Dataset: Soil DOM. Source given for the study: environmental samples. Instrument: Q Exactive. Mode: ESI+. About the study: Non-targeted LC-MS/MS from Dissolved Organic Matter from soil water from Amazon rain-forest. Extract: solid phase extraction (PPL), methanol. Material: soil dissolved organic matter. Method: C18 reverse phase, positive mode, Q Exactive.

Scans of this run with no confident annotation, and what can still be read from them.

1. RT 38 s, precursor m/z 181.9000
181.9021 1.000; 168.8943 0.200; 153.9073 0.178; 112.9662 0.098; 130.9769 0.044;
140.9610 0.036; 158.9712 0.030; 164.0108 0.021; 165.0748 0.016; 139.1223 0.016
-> Reads as inorganic or metal-containing ion. Estimated probability 0.80.

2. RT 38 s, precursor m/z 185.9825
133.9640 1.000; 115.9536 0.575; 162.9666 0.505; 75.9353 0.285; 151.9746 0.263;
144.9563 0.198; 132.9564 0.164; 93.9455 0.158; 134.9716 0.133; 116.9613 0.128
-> Reads as inorganic or metal-containing ion. Estimated probability 0.80.

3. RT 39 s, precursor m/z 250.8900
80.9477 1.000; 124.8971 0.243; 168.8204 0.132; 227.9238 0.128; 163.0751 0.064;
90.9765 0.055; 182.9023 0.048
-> Reads as inorganic or metal-containing ion. Estimated probability 0.80.

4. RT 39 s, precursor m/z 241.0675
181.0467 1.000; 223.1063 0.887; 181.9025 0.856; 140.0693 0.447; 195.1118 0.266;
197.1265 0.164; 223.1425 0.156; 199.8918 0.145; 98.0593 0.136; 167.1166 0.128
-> Tentative composition C9H14NaO6+. Another ion of the same compound would help confirm this.

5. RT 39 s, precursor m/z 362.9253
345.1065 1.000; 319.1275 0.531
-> Reads as inorganic or metal-containing ion. A better scan would help confirm this. Estimated probability 0.75.

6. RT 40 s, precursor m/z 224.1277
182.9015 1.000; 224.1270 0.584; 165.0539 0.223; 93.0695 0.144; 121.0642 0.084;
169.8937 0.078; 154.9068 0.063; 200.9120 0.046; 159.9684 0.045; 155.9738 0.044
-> The ion is C12H18NO3+. A better scan would help confirm this.

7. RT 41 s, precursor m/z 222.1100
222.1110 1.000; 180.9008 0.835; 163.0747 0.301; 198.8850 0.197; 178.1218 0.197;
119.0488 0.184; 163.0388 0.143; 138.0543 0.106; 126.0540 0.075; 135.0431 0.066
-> Fragments: 178.1218 C11H16NO+, 163.0747 C10H11O2+. Ion C12H16NO3+, likely [M+H]+ of C12H15NO3; structure open.

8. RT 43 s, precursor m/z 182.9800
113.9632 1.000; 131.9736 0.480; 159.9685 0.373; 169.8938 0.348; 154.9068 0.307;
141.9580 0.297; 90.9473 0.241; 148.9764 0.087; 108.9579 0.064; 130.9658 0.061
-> Reads as inorganic or metal-containing ion. Estimated probability 0.80.

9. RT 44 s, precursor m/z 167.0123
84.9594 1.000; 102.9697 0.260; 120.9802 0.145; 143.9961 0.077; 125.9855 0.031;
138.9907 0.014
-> Reads as inorganic or metal-containing ion. Estimated probability 0.80.

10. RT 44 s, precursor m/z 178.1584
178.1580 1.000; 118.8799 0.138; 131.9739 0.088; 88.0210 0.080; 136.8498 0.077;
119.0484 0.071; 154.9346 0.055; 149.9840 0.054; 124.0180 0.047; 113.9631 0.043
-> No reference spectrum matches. No formula scored well.

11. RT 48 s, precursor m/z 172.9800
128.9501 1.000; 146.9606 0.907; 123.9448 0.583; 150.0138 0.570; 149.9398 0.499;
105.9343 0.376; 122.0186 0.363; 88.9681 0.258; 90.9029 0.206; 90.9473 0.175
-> Reads as inorganic or metal-containing ion. Estimated probability 0.80.

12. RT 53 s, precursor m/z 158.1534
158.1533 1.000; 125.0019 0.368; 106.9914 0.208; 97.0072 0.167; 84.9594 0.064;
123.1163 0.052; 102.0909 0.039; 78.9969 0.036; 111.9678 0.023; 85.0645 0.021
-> Tentative composition C9H20NO+. A better scan would help confirm this.

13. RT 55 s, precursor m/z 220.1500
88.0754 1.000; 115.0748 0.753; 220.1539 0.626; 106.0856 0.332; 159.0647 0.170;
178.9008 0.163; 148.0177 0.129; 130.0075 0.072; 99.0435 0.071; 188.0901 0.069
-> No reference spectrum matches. No formula scored well.

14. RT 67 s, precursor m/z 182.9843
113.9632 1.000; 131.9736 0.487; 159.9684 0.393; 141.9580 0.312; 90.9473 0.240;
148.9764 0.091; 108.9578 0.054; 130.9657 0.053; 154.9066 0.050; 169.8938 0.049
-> Reads as iron adduct ion (FeC5H7N2O2+). Estimated probability 0.91.

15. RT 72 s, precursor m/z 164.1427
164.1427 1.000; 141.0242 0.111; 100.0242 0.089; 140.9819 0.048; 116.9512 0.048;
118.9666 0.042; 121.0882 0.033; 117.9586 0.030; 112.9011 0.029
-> Tentative composition C11H18N+.

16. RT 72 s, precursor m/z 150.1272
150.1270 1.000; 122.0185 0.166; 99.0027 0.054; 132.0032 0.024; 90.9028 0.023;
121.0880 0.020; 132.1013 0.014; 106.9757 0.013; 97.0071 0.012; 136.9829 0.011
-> The ion is C10H16N+.

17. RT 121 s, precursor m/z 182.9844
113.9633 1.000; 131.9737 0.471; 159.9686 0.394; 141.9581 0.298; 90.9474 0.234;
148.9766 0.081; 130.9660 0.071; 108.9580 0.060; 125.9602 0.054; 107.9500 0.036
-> Reads as iron adduct ion (FeC5H7N2O2+). Estimated probability 0.91.

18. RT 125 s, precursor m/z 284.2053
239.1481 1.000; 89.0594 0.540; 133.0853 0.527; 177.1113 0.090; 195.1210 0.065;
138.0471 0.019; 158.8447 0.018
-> Tentatively 3,6,9,12,15-Pentaoxaheptadecan-1-ol, CCOCCOCCOCCOCCOCCO (C12H26O6, [M+NH4]+). Estimated probability 0.54.
Structure candidates for C12H26O6 [M+NH4]+, most likely first: 3,6,9,12,15-Pentaoxaheptadecan-1-ol, CCOCCOCCOCCOCCOCCO 54%; none of these 46%

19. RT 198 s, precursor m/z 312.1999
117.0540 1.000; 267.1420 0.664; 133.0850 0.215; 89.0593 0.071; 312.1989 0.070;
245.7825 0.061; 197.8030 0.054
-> Ion C13H30NO7+, likely [M+NH4]+ of C13H26O7; structure open. Estimated probability 0.90.
Structure candidates for C13H26O7 [M+NH4]+, most likely first: CCOCCOCCOCCOCCOCC(=O)OC 8%; CCOC(=O)CCOCCOCCOCCOCCO 7%; none of these 85%

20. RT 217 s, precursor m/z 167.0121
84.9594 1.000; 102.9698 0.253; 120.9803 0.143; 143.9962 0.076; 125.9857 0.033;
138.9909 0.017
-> Reads as inorganic or metal-containing ion. Estimated probability 0.80.

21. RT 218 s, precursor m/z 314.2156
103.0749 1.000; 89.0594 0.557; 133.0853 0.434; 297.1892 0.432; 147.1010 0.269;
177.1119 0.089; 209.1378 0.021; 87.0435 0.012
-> Fragment formulas: 133.0853 C6H13O3+, 103.0749 C5H11O2+, 89.0594 C4H9O2+. Likely hexaethylene glycol monomethyl ether, COCCOCCOCCOCCOCCOCCO (C13H28O7, [M+NH4]+). Likely class: Organooxygen compounds. Estimated probability 0.80.
Structure candidates for C13H28O7 [M+NH4]+, most likely first: hexaethylene glycol monomethyl ether, COCCOCCOCCOCCOCCOCCO 80%; none of these 20%

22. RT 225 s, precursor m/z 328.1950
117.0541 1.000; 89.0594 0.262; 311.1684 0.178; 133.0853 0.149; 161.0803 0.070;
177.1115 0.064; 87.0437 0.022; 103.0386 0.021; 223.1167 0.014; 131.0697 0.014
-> Likely COC(=O)COCCOCCOCCOCCOCCO (C13H26O8, [M+NH4]+). Estimated probability 0.73.
Structure candidates for C13H26O8 [M+NH4]+, most likely first: COC(=O)COCCOCCOCCOCCOCCO 73%; none of these 27%

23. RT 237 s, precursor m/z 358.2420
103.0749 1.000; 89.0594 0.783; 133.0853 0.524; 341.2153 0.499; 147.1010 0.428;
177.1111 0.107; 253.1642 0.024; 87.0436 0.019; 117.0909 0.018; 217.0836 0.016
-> Likely COCCOCCOCCOCCOCCOCCOCCO (C15H32O8, [M+NH4]+). Estimated probability 0.76.
Structure candidates for C15H32O8 [M+NH4]+, most likely first: COCCOCCOCCOCCOCCOCCOCCO 76%; none of these 24%

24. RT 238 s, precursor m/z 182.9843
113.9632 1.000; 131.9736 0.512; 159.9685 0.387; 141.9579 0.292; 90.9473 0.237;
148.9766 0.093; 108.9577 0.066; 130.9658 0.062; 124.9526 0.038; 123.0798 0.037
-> Reads as inorganic or metal-containing ion. Estimated probability 0.80.

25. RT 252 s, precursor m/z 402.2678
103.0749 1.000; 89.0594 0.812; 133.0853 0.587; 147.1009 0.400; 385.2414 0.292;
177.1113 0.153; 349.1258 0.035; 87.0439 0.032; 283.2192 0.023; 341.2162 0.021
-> Fragment formulas: 133.0853 C6H13O3+, 103.0749 C5H11O2+, 89.0594 C4H9O2+. Likely COCCOCCOCCOCCOCCOCCOCCOCCO (C17H36O9, [M+NH4]+). Estimated probability 0.76.
Structure candidates for C17H36O9 [M+NH4]+, most likely first: COCCOCCOCCOCCOCCOCCOCCOCCO 76%; none of these 24%

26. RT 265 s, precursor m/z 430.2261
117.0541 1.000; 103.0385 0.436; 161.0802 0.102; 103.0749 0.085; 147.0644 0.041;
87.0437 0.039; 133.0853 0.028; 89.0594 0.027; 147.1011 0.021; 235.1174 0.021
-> Likely COC(=O)COCCOCCOCCOCCOCCOCCOCC(=O)O (C17H32O11, [M+NH4]+). Likely class: Carboxylic acids and derivatives. Estimated probability 0.74.
Structure candidates for C17H32O11 [M+NH4]+, most likely first: COC(=O)COCCOCCOCCOCCOCCOCCOCC(=O)O 74%; none of these 26%

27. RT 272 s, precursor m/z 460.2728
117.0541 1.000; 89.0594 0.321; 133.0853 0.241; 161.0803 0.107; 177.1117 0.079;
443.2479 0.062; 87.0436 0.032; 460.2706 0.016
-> Likely COC(=O)COCCOCCOCCOCCOCCOCCOCCOCCO (C19H38O11, [M+NH4]+). Likely class: Carboxylic acids and derivatives. Estimated probability 0.74.
Structure candidates for C19H38O11 [M+NH4]+, most likely first: COC(=O)COCCOCCOCCOCCOCCOCCOCCOCCO 74%; O=C(O)CCOCCOCCOCCOCCOCCOCCOCCOCCO 5%; none of these 21%

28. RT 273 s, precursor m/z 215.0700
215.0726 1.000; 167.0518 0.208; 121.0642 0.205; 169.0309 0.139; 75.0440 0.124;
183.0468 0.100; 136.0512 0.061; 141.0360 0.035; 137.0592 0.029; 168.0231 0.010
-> Ion C10H15O3S+, likely [M+H]+ of C10H14O3S; structure open. Estimated probability 0.73.

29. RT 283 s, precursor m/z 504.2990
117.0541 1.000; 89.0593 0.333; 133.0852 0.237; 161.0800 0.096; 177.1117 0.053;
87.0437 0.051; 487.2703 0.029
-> Assigned ions: 177.1117 C8H17O4+, 161.0800 C7H13O4+, 133.0852 C6H13O3+, 117.0541 C5H9O3+, 89.0593 C4H9O2+, 87.0437 C4H7O2+. Likely COC(=O)COCCOCCOCCOCCOCCOCCOCCOCCOCCO (C21H42O12, [M+NH4]+). Likely class: Carboxylic acids and derivatives. Estimated probability 0.79.
Structure candidates for C21H42O12 [M+NH4]+, most likely first: COC(=O)COCCOCCOCCOCCOCCOCCOCCOCCOCCO 79%; none of these 21%

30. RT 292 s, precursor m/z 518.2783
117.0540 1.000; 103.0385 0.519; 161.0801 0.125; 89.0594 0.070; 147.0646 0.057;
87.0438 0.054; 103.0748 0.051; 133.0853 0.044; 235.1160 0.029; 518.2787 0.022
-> Main product ions: 161.0801 C7H13O4+, 147.0646 C6H11O4+, 117.0540 C5H9O3+, 103.0385 C4H7O3+, 89.0594 C4H9O2+, 87.0438 C4H7O2+. Tentatively COC(=O)COCCOCCOCCOCCOCCOCCOCCOCCOCC(=O)O (C21H40O13, [M+NH4]+). Likely class: Carboxylic acids and derivatives. Estimated probability 0.67.
Structure candidates for C21H40O13 [M+NH4]+, most likely first: COC(=O)COCCOCCOCCOCCOCCOCCOCCOCCOCC(=O)O 67%; none of these 33%
